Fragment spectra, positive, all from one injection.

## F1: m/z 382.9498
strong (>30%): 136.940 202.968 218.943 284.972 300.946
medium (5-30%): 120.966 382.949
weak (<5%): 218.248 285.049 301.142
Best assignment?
Likely inorganic or metal-containing ion. (p = 0.80). Eluted at 0.5 min.

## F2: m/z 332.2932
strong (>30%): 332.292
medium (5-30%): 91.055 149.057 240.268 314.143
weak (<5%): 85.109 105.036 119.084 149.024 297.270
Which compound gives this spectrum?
Composition C20H39NNaO+; not identified further. This ion alone may not settle the call. Eluted at 3.7 min.

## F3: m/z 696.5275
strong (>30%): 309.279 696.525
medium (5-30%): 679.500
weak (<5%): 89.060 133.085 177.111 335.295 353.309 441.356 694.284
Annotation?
[M+NH4]+ of C36H70O11; a weak lead is CCCCCCCCC=CCCCCCCCC(=O)OCCOCCOCCOCCOCCOCCOCCOCCOCCO or something close to it. (p = 0.59). Eluted at 2.9 min.
Assigned peaks: 696.525 precursor | 679.500 C36H71O11+ (loss of NH3) | 309.279 C20H37O2+
Possible structures for C36H70O11 [M+NH4]+ (probability): 59% CCCCCCCCC=CCCCCCCCC(=O)OCCOCCOCCOCCOCCOCCOCCOCCOCCO | 41% none of these

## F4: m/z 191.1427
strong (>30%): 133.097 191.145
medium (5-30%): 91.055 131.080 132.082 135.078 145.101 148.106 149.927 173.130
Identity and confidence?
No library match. Formula: undetermined. Precursor loses C2H6O to 145.101. Low-mass fragments fit 145.101 C11H13+, 91.055 C7H7+. Often a marker: 91.055 (benzyl or tropylium); isomers are possible. Eluted at 3.0 min.

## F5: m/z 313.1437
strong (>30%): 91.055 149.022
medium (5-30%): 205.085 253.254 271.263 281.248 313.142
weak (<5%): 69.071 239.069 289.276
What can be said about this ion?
Likely Benzyl butyl phthalate, CCCCOC(=O)c1ccccc1C(=O)OCc1ccccc1 or a close isomer (C19H20O4, [M+H]+). (p = 0.79). Eluted at 3.1 min.
Assigned peaks: 313.142 precursor | 205.085 C12H13O3+ | 149.022 C8H5O3+ | 91.055 C7H7+
Possible structures for C19H20O4 [M+H]+ (probability): 49% Benzyl butyl phthalate, CCCCOC(=O)c1ccccc1C(=O)OCc1ccccc1 | 51% none of these

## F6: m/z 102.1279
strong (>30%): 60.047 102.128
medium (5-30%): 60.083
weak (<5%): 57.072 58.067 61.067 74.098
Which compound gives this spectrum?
Tentative composition C6H16N+. Eluted at 2.9 min.

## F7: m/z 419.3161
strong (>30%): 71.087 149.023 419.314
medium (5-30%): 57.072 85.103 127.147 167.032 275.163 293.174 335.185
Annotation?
Tentative composition C26H43O4+. This ion alone may not settle the call. (p = 0.57). Eluted at 4.6 min.
Assigned peaks: 419.314 precursor | 293.174 C17H25O4+ | 275.163 C17H23O3+ | 149.023 C8H5O3+ | 127.147 C9H19+

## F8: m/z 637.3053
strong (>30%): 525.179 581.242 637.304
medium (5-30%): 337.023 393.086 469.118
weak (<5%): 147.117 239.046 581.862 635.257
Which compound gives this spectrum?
Tentative composition C33H51O8P2+. This ion alone may not settle the call. (p = 0.76). Eluted at 2.6 min.
Assigned peaks: 637.304 precursor | 581.242 C29H43O8P2+ (loss of C4H8) | 525.179 C25H35O8P2+ | 469.118 C21H27O8P2+ | 393.086 C15H23O8P2+

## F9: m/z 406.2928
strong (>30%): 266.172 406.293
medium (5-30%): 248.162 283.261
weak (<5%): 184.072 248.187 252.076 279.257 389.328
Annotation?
Tentative composition C22H41NNaO4+. (p = 0.69). Eluted at 3.1 min.
Assigned peaks: 406.293 precursor | 283.261 C18H35O2+ | 266.172 C13H25NNaO3+ | 248.162 C13H23NNaO2+

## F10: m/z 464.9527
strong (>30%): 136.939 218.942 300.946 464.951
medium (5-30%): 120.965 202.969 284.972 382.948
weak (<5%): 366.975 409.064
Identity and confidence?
Likely inorganic or metal-containing ion. (p = 0.80). Eluted at 0.5 min.

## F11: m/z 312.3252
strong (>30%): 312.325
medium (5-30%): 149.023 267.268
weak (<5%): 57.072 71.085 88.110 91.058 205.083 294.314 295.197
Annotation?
Likely formula C20H41NO ([M+H]+, ion C20H42NO+). Eluted at 3.8 min.

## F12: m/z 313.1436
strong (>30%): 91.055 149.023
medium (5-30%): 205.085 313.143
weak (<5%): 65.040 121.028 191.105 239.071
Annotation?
Likely Benzyl butyl phthalate, CCCCOC(=O)c1ccccc1C(=O)OCc1ccccc1 or a close isomer (C19H20O4, [M+H]+). (p = 0.81). Eluted at 1.1 min.
Assigned peaks: 313.143 precursor | 205.085 C12H13O3+ | 149.023 C8H5O3+ | 91.055 C7H7+
Possible structures for C19H20O4 [M+H]+ (probability): 45% Benzyl butyl phthalate, CCCCOC(=O)c1ccccc1C(=O)OCc1ccccc1 | 55% none of these

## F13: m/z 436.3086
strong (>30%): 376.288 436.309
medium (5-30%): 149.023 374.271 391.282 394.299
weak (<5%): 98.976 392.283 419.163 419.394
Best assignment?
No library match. Tentative formulas, best first: C22H46NO5S+ 0.50. If C22H46NO5S+: peaks explained: 394.299 C20H44NO4S+, 376.288 C20H42NO3S+, 374.271 C20H40NO3S+. Precursor loses C2H4O2 to 376.288. Eluted at 4.6 min.

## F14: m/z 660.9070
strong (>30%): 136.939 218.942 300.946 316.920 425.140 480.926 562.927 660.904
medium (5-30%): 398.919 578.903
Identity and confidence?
Likely inorganic or metal-containing ion. (p = 0.80). Eluted at 0.5 min.

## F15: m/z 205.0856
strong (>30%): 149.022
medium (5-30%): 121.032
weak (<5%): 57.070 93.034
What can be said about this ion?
Likely Monobutyl phthalate, CCCCOC(=O)c1ccccc1C(=O)O or a close isomer (C12H14O4, [M+H-H2O]+). Likely class: Benzene and substituted derivatives. (p = 0.81). Eluted at 1.1 min.
Assigned peaks: 149.022 C8H5O3+ (loss of C4H8)
Possible structures for C12H14O4 [M+H-H2O]+ (probability): 39% Monobutyl phthalate, CCCCOC(=O)c1ccccc1C(=O)O | 61% none of these

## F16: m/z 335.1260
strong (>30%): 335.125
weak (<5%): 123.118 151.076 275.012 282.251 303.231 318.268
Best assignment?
Composition C19H20NaO4+; not identified further. This ion alone may not settle the call. Eluted at 2.8 min.

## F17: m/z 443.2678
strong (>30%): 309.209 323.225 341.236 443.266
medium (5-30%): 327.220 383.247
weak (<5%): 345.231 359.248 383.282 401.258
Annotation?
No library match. Tentative formulas, best first: C20H45O6P2+ 0.19. Precursor loses C2H4O2 to 383.247. Eluted at 3.2 min.

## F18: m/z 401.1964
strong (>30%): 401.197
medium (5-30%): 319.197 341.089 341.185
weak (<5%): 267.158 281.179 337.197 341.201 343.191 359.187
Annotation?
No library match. Formula: undetermined. Precursor loses C2H2O to 359.187. Eluted at 1.9 min.

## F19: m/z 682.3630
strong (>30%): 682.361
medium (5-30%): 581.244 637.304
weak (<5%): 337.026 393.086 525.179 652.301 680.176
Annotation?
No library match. Tentative formulas, best first: C31H56NO15+ 0.35. Precursor loses C2H7N to 637.304. Eluted at 2.6 min.

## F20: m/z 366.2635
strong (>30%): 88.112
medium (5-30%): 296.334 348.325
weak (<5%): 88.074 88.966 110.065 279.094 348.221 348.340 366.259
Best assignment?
Tentative composition C21H36NO4+. This scan alone may not settle the call. (p = 0.74). Eluted at 4.5 min.
Assigned peaks: 366.259 precursor | 88.112 C5H14N+

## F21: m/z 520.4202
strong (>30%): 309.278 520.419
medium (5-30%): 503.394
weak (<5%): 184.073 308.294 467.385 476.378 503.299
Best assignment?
Tentative composition C28H58NO7+. This scan alone may not settle the call. Much of the strong signal is not assigned to this ion. Eluted at 3.1 min.

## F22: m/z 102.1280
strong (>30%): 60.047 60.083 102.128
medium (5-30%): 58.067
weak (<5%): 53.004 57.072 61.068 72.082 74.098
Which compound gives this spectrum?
Tentative composition C6H16N+. Possibly formed in the source. Eluted at 4.5 min.

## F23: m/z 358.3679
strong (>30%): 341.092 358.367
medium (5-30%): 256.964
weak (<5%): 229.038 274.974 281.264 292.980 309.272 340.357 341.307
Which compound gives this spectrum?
Tentative composition C22H48NO2+. Eluted at 3.5 min.

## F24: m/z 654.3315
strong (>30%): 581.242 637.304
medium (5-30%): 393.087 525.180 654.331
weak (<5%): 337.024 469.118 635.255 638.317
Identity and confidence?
Tentatively CC(C)(C)c1ccc(OP2(=O)OCC3(CO2)COP(=O)(Oc2ccc(C(C)(C)C)cc2C(C)(C)C)OC3)c(C(C)(C)C)c1 (C33H50O8P2, [M+NH4]+). (p = 0.63). Eluted at 2.6 min.
Assigned peaks: 654.331 precursor | 637.304 C33H51O8P2+ (loss of NH3) | 581.242 C29H43O8P2+ (loss of C4H11N) | 525.180 C25H35O8P2+ | 393.087 C15H23O8P2+
Possible structures for C33H50O8P2 [M+NH4]+ (probability): 63% CC(C)(C)c1ccc(OP2(=O)OCC3(CO2)COP(=O)(Oc2ccc(C(C)(C)C)cc2C(C)(C)C)OC3)c(C(C)(C)C)c1 | 37% none of these

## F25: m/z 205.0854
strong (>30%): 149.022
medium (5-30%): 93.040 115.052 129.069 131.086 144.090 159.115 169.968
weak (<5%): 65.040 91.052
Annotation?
[M+H-H2O]+ of C12H14O4, probably Monobutyl phthalate, CCCCOC(=O)c1ccccc1C(=O)O. Likely class: Benzene and substituted derivatives. This scan alone may not settle the call. (p = 0.73). Eluted at 1.5 min.
Assigned peaks: 149.022 C8H5O3+ (*C(=O)c1ccccc1C(=O)O) | 129.069 C10H9+ (loss of C2H4O3)
Possible structures for C12H14O4 [M+H-H2O]+ (probability): 73% Monobutyl phthalate, CCCCOC(=O)c1ccccc1C(=O)O | 27% none of these

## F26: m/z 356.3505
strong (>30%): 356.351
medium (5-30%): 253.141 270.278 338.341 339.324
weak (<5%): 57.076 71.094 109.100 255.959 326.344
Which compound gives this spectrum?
Likely formula C22H45NO2 ([M+H]+, ion C22H46NO2+). Eluted at 4.4 min.

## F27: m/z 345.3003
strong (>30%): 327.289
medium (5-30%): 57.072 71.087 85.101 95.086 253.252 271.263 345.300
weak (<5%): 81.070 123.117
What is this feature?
Likely the lipid MG 17:0 (C20H40O4, [M+H]+). (p = 0.77). Eluted at 3.1 min.
Assigned peaks: 345.300 precursor | 327.289 C20H39O3+ (loss of H2O) | 271.263 C17H35O2+ (loss of C3H6O2) | 253.252 C17H33O+ (loss of C3H8O3) | 123.117 C9H15+ | 95.086 C7H11+ | 85.101 C6H13+ | 81.070 C6H9+

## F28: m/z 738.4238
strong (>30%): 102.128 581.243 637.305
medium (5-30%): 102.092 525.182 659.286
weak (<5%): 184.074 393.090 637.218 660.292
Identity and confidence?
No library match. Tentative formulas, best first: C35H64NO15+ 0.18. Low-mass fragments fit 102.128 C6H16N+, 102.092 C5H12NO+. Eluted at 2.6 min.

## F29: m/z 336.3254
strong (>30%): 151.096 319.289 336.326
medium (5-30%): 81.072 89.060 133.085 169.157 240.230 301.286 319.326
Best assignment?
Tentative composition C22H42NO+. This scan alone may not settle the call. Eluted at 2.0 min.

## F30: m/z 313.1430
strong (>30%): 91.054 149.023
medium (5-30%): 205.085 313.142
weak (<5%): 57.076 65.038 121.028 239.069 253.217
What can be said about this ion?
[M+H]+ of C19H20O4; a weak lead is Benzyl butyl phthalate, CCCCOC(=O)c1ccccc1C(=O)OCc1ccccc1 or something close to it. Likely class: Benzene and substituted derivatives. (p = 0.51). Eluted at 4.5 min.
Assigned peaks: 313.142 precursor | 205.085 C12H13O3+ | 149.023 C8H5O3+ | 91.054 C7H7+ | 65.038 C5H5+
Possible structures for C19H20O4 [M+H]+ (probability): 51% Benzyl butyl phthalate, CCCCOC(=O)c1ccccc1C(=O)OCc1ccccc1 | 49% none of these

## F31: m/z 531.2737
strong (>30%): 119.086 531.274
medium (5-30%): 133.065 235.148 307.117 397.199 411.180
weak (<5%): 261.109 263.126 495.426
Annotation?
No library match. Tentative formulas, best first: C33H39O6+ 0.54. If C33H39O6+: peaks explained: 411.180 C24H27O6+, 397.199 C24H29O5+, 307.117 C16H19O6+, 263.126 C15H19O4+, 235.148 C18H19+, 133.065 C9H9O+, 119.086 C9H11+. Eluted at 3.5 min.

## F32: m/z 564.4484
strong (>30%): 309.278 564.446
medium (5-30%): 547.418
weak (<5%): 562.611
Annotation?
Tentative composition C30H62NO8+. (p = 0.75). Eluted at 3.0 min.
Assigned peaks: 564.446 precursor | 547.418 C30H59O8+ (loss of NH3) | 309.278 C20H37O2+

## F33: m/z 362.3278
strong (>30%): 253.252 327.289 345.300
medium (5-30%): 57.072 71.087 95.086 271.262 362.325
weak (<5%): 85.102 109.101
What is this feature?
Likely the lipid MG 17:0 (C20H40O4, [M+NH4]+). (p = 0.83). Eluted at 3.2 min.
Assigned peaks: 362.325 precursor | 345.300 C20H41O4+ (loss of NH3) | 327.289 C20H39O3+ (loss of H2O + NH3) | 271.262 C17H35O2+ (loss of C3H9NO2) | 253.252 C17H33O+ | 95.086 C7H11+ | 85.102 C6H13+

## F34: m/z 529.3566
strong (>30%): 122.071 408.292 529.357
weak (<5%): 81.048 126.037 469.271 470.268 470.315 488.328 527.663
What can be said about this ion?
Likely formula C30H49N4O2S ([M]+, ion C30H49N4O2S+). Likely class: Diazines. (p = 0.88). Eluted at 2.3 min.
Assigned peaks: 529.357 precursor | 408.292 C24H42NO2S+ | 126.037 C6H8NS+ | 122.071 C6H8N3+
Possible structures for C30H49N4O2S [M]+ (probability): 14% CCCCCCCCC=CCCCCCCCC(=O)OCCc1sc[n+](Cc2cnc(C)nc2N)c1C (in silico) | 86% none of these

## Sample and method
Organism: Homo sapiens
Method: QTOF positive mode
Strain: Huh7 Lok cell line
Dose: 200 uM
Medium: delipidated serum DMEM
Genotype: GCKR wild type overexpression
Time: 24 h
Treatment: oleic acid
Material: cells
Title: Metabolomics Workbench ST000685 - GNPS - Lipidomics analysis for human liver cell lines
